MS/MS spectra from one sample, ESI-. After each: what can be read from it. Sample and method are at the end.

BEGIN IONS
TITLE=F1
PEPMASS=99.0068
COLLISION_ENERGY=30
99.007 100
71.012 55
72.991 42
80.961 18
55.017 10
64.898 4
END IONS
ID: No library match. No formula scored well. Mass differences fit CO to 71.012, CO2 to 55.017. RT = 7.4 min

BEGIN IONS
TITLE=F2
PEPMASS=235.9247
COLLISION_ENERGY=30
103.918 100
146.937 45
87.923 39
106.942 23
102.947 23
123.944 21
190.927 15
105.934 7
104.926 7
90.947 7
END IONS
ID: Likely inorganic or metal-containing ion. (p = 0.80). RT = 7.5 min

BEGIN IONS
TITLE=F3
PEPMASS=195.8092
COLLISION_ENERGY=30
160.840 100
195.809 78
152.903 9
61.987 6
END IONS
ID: Likely inorganic or metal-containing ion. A better scan would help confirm this. (p = 0.78). RT = 7.5 min

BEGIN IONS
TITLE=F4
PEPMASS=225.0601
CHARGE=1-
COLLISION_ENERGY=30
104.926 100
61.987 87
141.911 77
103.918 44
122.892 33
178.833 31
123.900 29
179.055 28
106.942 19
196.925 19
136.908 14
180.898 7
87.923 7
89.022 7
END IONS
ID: Likely inorganic or metal-containing ion. (p = 0.80). RT = 7.5 min

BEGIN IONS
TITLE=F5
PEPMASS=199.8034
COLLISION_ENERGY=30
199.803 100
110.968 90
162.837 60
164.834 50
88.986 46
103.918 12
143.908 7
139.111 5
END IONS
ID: Likely inorganic or metal-containing ion. (p = 0.80) The spectrum may be mixed. RT = 7.5 min

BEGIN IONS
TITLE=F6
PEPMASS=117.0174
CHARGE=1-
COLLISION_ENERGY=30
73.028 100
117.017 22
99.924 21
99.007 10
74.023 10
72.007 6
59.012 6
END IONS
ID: Likely inorganic or metal-containing ion. A better scan would help confirm this. (p = 0.78). RT = 7.5 min

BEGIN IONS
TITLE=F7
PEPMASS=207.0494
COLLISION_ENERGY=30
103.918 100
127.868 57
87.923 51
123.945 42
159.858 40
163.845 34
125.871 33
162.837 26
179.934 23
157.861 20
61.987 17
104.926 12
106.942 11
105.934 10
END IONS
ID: Likely inorganic or metal-containing ion. (p = 0.80) The spectrum may be mixed. RT = 7.5 min

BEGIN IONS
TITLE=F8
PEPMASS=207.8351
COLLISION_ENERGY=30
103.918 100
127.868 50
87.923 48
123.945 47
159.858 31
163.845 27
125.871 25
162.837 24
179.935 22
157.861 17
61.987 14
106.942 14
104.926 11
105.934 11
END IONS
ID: Likely inorganic or metal-containing ion. (p = 0.80) The spectrum may be mixed. RT = 7.5 min

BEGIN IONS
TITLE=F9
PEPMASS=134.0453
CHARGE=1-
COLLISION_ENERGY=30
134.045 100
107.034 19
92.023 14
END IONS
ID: Composition C4H8NO4-; not identified further. A better scan would help confirm this. (p = 0.90). RT = 7.5 min.
Assigned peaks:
107.034 C3H7O4- (HCN lost)
134.045 C4H8NO4- precursor

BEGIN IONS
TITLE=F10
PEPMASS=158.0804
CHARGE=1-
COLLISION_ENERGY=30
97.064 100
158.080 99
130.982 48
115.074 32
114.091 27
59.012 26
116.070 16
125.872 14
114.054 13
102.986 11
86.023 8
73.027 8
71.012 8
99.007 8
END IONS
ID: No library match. No formula scored well. Mass differences fit C2H2O to 116.070, HNCO to 115.074, CO2 to 114.091. RT = 7.5 min

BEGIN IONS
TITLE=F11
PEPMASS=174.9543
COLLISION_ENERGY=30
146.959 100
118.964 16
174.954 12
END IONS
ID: Reads as calcium adduct ion (CaC3H3O6-). (p = 0.89). RT = 7.4 min

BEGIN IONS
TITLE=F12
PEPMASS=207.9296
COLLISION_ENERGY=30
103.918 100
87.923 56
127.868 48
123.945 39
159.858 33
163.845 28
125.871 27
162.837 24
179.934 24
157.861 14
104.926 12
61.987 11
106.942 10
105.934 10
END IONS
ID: Likely inorganic or metal-containing ion. (p = 0.80). RT = 7.5 min

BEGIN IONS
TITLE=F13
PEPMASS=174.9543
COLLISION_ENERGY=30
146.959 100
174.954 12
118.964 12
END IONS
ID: Likely inorganic or metal-containing ion. (p = 0.80). RT = 7.5 min

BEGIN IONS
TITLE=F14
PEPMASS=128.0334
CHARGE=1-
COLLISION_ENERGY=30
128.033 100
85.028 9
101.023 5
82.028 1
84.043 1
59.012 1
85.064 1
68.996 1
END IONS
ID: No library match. No formula scored well. Mass differences fit HCN to 101.023, HNCO to 85.028, CO2 to 84.043, CH2O2 to 82.028. RT = 7.5 min

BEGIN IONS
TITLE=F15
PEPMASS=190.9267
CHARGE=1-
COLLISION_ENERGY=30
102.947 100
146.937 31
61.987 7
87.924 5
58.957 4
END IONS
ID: Likely inorganic or metal-containing ion. (p = 0.80). RT = 7.5 min

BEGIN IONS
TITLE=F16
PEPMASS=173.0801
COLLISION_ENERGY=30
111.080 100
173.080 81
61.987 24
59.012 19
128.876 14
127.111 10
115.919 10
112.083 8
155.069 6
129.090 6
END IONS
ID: Composition C8H13O4-; not identified further. Some main peaks are unassigned, so the spectrum may be mixed. RT = 7.5 min

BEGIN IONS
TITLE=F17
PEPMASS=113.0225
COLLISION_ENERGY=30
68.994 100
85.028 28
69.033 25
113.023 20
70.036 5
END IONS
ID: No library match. No formula scored well. The spectrum may be mixed. RT = 7.4 min

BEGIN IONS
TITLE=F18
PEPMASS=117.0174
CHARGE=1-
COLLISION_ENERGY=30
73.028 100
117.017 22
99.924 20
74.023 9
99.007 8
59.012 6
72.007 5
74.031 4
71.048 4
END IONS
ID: Likely inorganic or metal-containing ion. A better scan would help confirm this. (p = 0.78) The spectrum may be mixed. RT = 7.4 min

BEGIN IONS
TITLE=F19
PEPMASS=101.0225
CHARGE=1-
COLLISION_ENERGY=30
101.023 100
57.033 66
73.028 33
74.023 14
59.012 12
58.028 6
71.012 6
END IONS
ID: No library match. No formula scored well. Mass differences fit CO to 73.028, C2H2O to 59.012, CO2 to 57.033. RT = 7.4 min

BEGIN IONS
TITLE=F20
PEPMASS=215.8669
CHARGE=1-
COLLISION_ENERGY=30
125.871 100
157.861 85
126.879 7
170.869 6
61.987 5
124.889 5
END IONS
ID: Likely inorganic or metal-containing ion. (p = 0.80). RT = 7.4 min

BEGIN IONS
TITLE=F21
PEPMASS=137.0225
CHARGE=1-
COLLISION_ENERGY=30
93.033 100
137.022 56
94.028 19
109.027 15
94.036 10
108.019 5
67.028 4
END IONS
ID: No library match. No formula scored well. Mass differences fit CO to 109.027, CO2 to 93.033. RT = 7.4 min

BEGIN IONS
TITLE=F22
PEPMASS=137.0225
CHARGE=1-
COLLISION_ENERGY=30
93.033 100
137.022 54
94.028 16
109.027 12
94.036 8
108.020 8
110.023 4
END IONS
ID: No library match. No formula scored well. Mass differences fit CO to 109.027, CO2 to 93.033. RT = 7.5 min

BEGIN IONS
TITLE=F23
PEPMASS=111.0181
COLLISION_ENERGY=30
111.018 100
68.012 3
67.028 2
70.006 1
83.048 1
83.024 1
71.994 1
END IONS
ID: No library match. No formula scored well. Mass differences fit CO to 83.024, HNCO to 68.012, CO2 to 67.028. RT = 7.5 min

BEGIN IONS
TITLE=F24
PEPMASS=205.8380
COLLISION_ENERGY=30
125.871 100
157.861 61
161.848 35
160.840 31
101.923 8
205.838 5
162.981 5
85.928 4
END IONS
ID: Likely inorganic or metal-containing ion. (p = 0.80). RT = 7.5 min

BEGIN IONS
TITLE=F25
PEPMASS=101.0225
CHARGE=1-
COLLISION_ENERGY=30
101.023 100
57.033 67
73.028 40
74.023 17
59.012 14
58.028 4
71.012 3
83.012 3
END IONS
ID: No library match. No formula scored well. Mass differences fit CO to 73.028, C2H2O to 59.012, CO2 to 57.033. RT = 7.5 min

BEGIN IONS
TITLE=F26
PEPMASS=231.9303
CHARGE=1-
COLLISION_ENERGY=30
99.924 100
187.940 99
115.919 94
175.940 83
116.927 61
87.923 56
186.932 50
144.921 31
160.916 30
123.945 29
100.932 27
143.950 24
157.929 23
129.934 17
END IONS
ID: Likely inorganic or metal-containing ion. (p = 0.80). RT = 7.5 min

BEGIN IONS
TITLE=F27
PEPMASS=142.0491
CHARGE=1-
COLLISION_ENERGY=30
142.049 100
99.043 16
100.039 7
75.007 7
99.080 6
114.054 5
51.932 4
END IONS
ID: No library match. No formula scored well. Mass differences fit CO to 114.054, C2H2O to 100.039, HNCO to 99.043. RT = 7.4 min

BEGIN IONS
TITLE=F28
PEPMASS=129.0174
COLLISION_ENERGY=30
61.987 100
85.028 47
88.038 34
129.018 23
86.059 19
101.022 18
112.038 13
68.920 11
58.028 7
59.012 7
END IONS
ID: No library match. No formula scored well. Mass differences fit CO2 to 85.028. The spectrum may be mixed. RT = 7.5 min

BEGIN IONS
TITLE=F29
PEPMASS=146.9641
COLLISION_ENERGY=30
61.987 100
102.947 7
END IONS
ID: Likely inorganic or metal-containing ion. A better scan would help confirm this. (p = 0.78). RT = 7.4 min

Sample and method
Sample origin: Homo sapiens
Material: colorectal cancer cells
Time: 72 h pyruvate deprivation
Treatment: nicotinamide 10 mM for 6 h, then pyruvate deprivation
Genotype: wild type (negative control shRNA)
Method: negative mode, HSS T3 reversed phase
Strain: RKO
Data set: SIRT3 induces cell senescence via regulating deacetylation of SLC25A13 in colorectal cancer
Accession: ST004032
